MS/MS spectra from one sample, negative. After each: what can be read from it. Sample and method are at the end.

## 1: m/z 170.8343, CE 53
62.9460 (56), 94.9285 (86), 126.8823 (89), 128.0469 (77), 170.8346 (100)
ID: Likely inorganic or metal-containing ion. (p = 0.65) The spectrum may be mixed. Elutes at 1426 s.

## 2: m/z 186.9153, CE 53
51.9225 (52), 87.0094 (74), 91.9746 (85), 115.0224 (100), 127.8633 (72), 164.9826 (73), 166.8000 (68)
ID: Likely inorganic or metal-containing ion. (p = 0.65) The spectrum may be mixed. Elutes at 1446 s.

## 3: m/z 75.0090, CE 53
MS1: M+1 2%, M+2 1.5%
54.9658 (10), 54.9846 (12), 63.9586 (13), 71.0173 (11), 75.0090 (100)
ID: Likely inorganic or metal-containing ion. (p = 0.65). Elutes at 1469 s.

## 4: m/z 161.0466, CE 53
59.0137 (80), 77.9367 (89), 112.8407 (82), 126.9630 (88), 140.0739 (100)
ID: Tentative composition C7H5N4O-. The spectrum may be mixed. Elutes at 1476 s.

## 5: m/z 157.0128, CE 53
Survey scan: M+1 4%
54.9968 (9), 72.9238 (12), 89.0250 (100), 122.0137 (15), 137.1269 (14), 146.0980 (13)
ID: Unassigned. Elutes at 1489 s.

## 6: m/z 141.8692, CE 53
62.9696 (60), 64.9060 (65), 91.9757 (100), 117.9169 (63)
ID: Likely inorganic or metal-containing ion. (p = 0.65). Elutes at 1512 s.

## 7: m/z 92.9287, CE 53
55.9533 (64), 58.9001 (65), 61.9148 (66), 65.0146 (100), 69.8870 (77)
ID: Likely inorganic or metal-containing ion. (p = 0.65) The spectrum may be mixed. Elutes at 1658 s.

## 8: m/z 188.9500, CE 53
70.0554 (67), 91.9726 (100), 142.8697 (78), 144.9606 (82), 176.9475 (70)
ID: Likely inorganic or metal-containing ion. (p = 0.65) The spectrum may be mixed. Elutes at 1671 s.

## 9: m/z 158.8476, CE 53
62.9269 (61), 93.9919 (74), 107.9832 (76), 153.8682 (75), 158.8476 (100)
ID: Likely inorganic or metal-containing ion. (p = 0.65). Elutes at 1691 s.

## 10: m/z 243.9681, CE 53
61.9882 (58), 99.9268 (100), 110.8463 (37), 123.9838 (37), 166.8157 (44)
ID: Likely inorganic or metal-containing ion. (p = 0.65). Elutes at 1718 s.

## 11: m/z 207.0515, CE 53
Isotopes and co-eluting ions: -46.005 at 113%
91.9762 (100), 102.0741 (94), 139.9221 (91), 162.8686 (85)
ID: Tentative composition C8H15O2S2-. Some main peaks are unassigned, so the spectrum may be mixed. Elutes at 1749 s.

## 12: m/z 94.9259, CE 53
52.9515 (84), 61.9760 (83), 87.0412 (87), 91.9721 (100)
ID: Likely inorganic or metal-containing ion. (p = 0.65). Elutes at 1755 s.

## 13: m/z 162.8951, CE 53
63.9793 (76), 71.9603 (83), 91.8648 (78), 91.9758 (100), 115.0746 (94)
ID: Likely inorganic or metal-containing ion. (p = 0.65) The spectrum may be mixed. Elutes at 1880 s.

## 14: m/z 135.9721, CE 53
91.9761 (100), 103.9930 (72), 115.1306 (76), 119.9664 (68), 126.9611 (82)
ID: Likely inorganic or metal-containing ion. (p = 0.65). Elutes at 1891 s.

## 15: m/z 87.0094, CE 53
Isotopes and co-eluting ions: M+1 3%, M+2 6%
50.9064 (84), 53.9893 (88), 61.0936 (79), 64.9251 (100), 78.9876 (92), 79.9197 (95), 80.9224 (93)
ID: Likely inorganic or metal-containing ion. (p = 0.65). Elutes at 1897 s.

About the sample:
Organism: Rattus norvegicus
Acquired on: Thermo Q Exactive Orbitrap
Study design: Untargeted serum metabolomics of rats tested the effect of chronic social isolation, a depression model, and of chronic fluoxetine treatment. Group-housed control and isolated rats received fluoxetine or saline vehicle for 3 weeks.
Material: serum
Time: 3 weeks treatment
Dose: 15 mg/kg/day
Treatment: fluoxetine
Health: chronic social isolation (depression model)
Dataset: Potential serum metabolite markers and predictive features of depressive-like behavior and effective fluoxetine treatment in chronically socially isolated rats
